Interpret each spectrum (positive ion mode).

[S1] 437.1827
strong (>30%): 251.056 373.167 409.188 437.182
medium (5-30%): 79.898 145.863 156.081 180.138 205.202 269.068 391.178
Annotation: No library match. Candidate ion formulas, none certain: C23H25N4O5+ (85% of fragment height). Neutral losses: CO to 409.188, CH2O2 to 391.178, CH2O2 + H2O to 373.167. By mass alone: 156.081 C11H10N+. Retention time: 165 s.

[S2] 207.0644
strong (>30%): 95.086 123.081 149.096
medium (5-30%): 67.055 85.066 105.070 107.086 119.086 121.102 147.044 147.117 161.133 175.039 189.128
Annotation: Ion formula C11H11O4+; adduct and structure open. Retention time: 68 s.

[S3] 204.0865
strong (>30%): 60.045 [C2H6NO+] 158.117
medium (5-30%): 69.071 [C5H9+] 84.045 [C4H6NO+] 85.029 [C4H5O2+] 90.056 [C3H8NO2+] 96.045 [C5H6NO+] 98.097 [C6H12N+] 114.055 [C5H8NO2+ (C3H6O3 lost)] 126.055 [C6H8NO2+ (C2H6O3 lost)] 186.077 [C8H12NO4+ (H2O lost)] 204.086 [C8H14NO5+ (precursor)]
weak (<5%): 138.055 [C7H8NO2+ (CH6O3 lost)] 144.066 [C6H10NO3+ (C2H4O2 lost)]
Annotation: Ion formula C8H14NO5+; adduct and structure open. Retention time: 30 s.
Ranked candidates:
- N-Acetyl-glucopyranosylamine, CC(=O)NC1OC(CO)C(O)C(O)C1O as [M+H-H2O]+ 11%
- CC(=O)NC1C(O)C2COC(O2)C1O as [M+H]+ 5%
- N-acetylglucosamine, CC(=O)NC1C(O)OC(CO)C(O)C1O as [M+H-H2O]+ 4%
- something else 80%

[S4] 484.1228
strong (>30%): 146.021 [C6H5NNaO2+] 484.118 [C22H23NNaO10+ (precursor)]
medium (5-30%): 102.032 [C5H5NNa+] 123.016 148.843 163.968 177.055 [C10H9O3+] 198.793 249.937 361.089 [C16H18NaO8+]
Annotation: C22H23NNaO10+; most likely C22H23NO10 as [M+Na]+. No structure assigned. Likely class: Cinnamic acids and derivatives. Retention time: 66 s.

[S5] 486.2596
strong (>30%): 145.028 [C9H5O2+] 177.054 [C10H9O3+] 234.112 486.259 [C26H36N3O6+ (precursor)]
medium (5-30%): 72.081 [C4H10N+] 123.044 [C7H7O2+] 163.039 [C9H7O3+] 236.127 293.186 [C16H25N2O3+] 310.212
weak (<5%): 164.960 185.221 234.135 269.718
Annotation: C26H36N3O6+; most likely C26H35N3O6 as [M+H]+. No structure assigned. Likely class: Phenols. Retention time: 77 s.
Ranked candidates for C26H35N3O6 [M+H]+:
- COc1cc(C=CC(=O)NCCCNCCCCNC(=O)CCc2ccc(O)c(O)c2)ccc1O (in silico) 20%
- something else 80%

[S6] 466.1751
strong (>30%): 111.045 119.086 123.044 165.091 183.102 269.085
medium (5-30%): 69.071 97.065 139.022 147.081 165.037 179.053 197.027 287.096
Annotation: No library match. No confident formula. By mass alone: 123.044 C7H7O2+, 119.086 C9H11+, 111.045 C6H7O2+, 97.065 C6H9O+. Retention time: 105 s.

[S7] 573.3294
strong (>30%): 222.112 [C12H16NO3+] 573.327 [C30H45N4O7+ (precursor)]
medium (5-30%): 91.970 100.076 [C5H10NO+] 112.112 [C7H14N+] 123.044 [C7H7O2+] 165.054 [C9H9O3+] 171.149 [C9H19N2O+] 293.186 [C16H25N2O3+]
weak (<5%): 236.128 271.884 281.351 335.194 [C13H27N4O6+] 412.333
Annotation: C30H45N4O7+; most likely C30H44N4O7 as [M+H]+. No structure assigned. Likely class: Phenols. Retention time: 68 s.
Ranked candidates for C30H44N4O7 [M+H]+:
- CC(=O)NCCCN(CCCCNCCCNC(=O)CCc1ccc(O)c(O)c1)C(=O)CCc1ccc(O)c(O)c1 (in silico) 7%
- CC(=O)N(CCCCNCCCNC(=O)CCc1ccc(O)c(O)c1)CCCNC(=O)CCc1ccc(O)c(O)c1 (in silico) 5%
- something else 88%

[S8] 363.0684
strong (>30%): 157.011 [C4H6NaO5+] 175.039 [C10H7O3+] 207.065 [C11H11O4+] 229.047 [C11H10NaO4+] 363.068 [C15H16NaO9+ (precursor)]
medium (5-30%): 91.055 [C7H7+] 119.049 [C8H7O+] 145.029 [C9H5O2+] 147.044 [C9H7O2+] 177.054 [C10H9O3+] 178.058 259.872 289.012 336.833
Annotation: [M+Na]+ of C15H16O9; best candidate, uncertain: Sinapoyl malate, COc1cc(C=CC(=O)OC(CC(=O)O)C(=O)O)cc(OC)c1O. Likely class: Cinnamic acids and derivatives. Retention time: 88 s.
Ranked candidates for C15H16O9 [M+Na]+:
- Sinapoyl malate, COc1cc(C=CC(=O)OC(CC(=O)O)C(=O)O)cc(OC)c1O 68%
- something else 32%

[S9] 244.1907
strong (>30%): 180.175 [C12H22N+ (CH2O2 + H2O lost)] 226.180
medium (5-30%): 55.055 [C4H7+] 81.071 [C6H9+] 83.086 [C6H11+] 95.086 [C7H11+] 97.065 [C6H9O+] 97.102 [C7H13+] 107.086 [C8H11+] 121.101 [C9H13+] 163.148 [C12H19+ (CH7NO3 lost)] 173.132 [C13H17+ (H9NO3 lost)] 181.158 [C12H21O+ (CH5NO2 lost)] 198.185 [C12H24NO+ (CH2O2 lost)]
Annotation: C13H26NO3+; most likely C13H25NO3 as [M+H]+. No structure assigned. Likely class: Fatty Acyls. Retention time: 157 s.
Ranked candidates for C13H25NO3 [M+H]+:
- 13-amino-13-oxotridecanoic acid, NC(=O)CCCCCCCCCCCC(=O)O (in silico) 21%
- something else 79%

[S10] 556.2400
strong (>30%): 119.049 [C8H7O+] 137.060 [C8H9O2+] 151.075 [C9H11O2+] 161.060 [C10H9O2+]
medium (5-30%): 91.055 [C7H7+] 131.049 [C9H7O+] 140.068 147.044 [C9H7O2+] 175.075 [C11H11O2+] 179.070 [C10H11O3+] 187.076 [C12H11O2+] 205.086 [C12H13O3+] 309.112 341.139
Annotation: [M+NH4]+ of C26H34O12; a weak lead is COc1cc(C(OC2OC(CO)C(O)C(O)C2O)C(CO)Oc2ccc(C=CCO)cc2OC)ccc1O or something close to it. Retention time: 75 s.
Ranked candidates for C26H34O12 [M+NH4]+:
- Citrusin A, COc1cc(C=CCO)ccc1OC(CO)C(O)c1ccc(OC2OC(CO)C(O)C(O)C2O)c(OC)c1 30%
- COc1ccc(C(OC2OC(CO)C(O)C(O)C2O)C(CO)Oc2ccc(C=CCO)cc2OC)cc1O 13%
- COc1cc(C(OC2OC(CO)C(O)C(O)C2O)C(CO)Oc2ccc(C=CCO)cc2OC)ccc1O 11%
- COc1cc(C(O)C(CO)Oc2ccc(C=CCOC3OC(CO)C(O)C(O)C3O)cc2OC)ccc1O 7%
- COc1cc(C(O)C(COC2OC(CO)C(O)C(O)C2O)Oc2ccc(C=CCO)cc2OC)ccc1O 7%
- something else 32%

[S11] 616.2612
strong (>30%): 149.060 [C9H9O2+] 209.081 [C11H13O4+]
medium (5-30%): 93.034 [C6H5O+] 93.070 [C7H9+] 105.071 [C8H9+] 106.042 121.065 [C8H9O+] 133.065 [C9H9O+] 153.092 [C9H13O2+] 161.060 [C10H9O2+] 177.055 [C10H9O3+] 181.086 [C10H13O3+] 191.070 [C11H11O3+] 193.085
Annotation: [M+NH4]+ of C28H38O14; a weak lead is COc1cc(C=CCO)cc(OC)c1OC(CO)C(O)c1cc(OC)c(OC2OC(CO)C(O)C(O)C2O)c(OC)c1 or something close to it. Likely class: Lignan glycosides. Retention time: 78 s.
Ranked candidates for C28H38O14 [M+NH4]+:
- COc1cc(C=CCO)cc(OC)c1OC(CO)C(O)c1cc(OC)c(OC2OC(CO)C(O)C(O)C2O)c(OC)c1 11%
- COc1cc(C(O)C(COC2OC(CO)C(O)C(O)C2O)Oc2c(OC)cc(C=CCO)cc2OC)cc(OC)c1O 9%
- COc1cc(C(O)C(CO)Oc2c(OC)cc(C=CCOC3OC(CO)C(O)C(O)C3O)cc2OC)cc(OC)c1O 4%
- COc1cc(C(O)C(COC2C(O)OC(CO)C(O)C2O)Oc2c(OC)cc(C=CCO)cc2OC)cc(OC)c1O 3%
- something else 73%

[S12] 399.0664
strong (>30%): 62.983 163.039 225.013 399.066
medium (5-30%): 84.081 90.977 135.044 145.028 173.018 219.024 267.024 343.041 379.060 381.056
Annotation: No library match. No confident formula. Neutral losses: H2O to 381.056, C5H8O4 to 267.024. By mass alone: 84.081 C5H10N+. Retention time: 42 s.

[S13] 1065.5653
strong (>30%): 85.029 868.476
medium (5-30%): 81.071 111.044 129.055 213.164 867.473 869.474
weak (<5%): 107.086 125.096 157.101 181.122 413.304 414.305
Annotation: Ion formula C51H86NO22+; adduct and structure open. Likely class: Steroids and steroid derivatives. The selected precursor is its M+1 isotope peak. Retention time: 128 s.

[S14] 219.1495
strong (>30%): 131.049 [C9H7O+ (C4H12N2 lost)] 202.122 [C13H16NO+ (NH3 lost)]
medium (5-30%): 72.082 [C4H10N+] 103.055 [C8H7+] 160.076 [C10H10NO+ (C3H9N lost)] 189.091 202.086 219.149 [C13H19N2O+ (precursor)]
weak (<5%): 131.086 [C10H11+ (C3H8N2O lost)] 132.081 [C9H10N+ (C4H9NO lost)] 154.941 161.132 [C12H17+ (CH2N2O lost)] 172.952 201.164
Annotation: [M+H]+ of C13H18N2O; best candidate, uncertain: Cinnamoyl putrescin, NCCCCNC(=O)C=Cc1ccccc1. Likely class: Cinnamic acids and derivatives. Retention time: 78 s.
Ranked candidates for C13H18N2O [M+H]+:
- Cinnamoyl putrescin, NCCCCNC(=O)C=Cc1ccccc1 64%
- something else 36%

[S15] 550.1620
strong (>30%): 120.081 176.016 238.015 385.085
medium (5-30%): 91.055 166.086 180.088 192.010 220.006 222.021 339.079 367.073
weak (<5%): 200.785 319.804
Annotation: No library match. No confident formula. By mass alone: 120.081 C8H10N+, 91.055 C7H7+. Possible markers: 120.081 (phenylalanine immonium). Retention time: 34 s.

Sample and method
Species: Solanum tuberosum
MS platform: Orbitrap
Extract: methanol with 1% acetic acid
Material: tuber skin (periderm)
Accession: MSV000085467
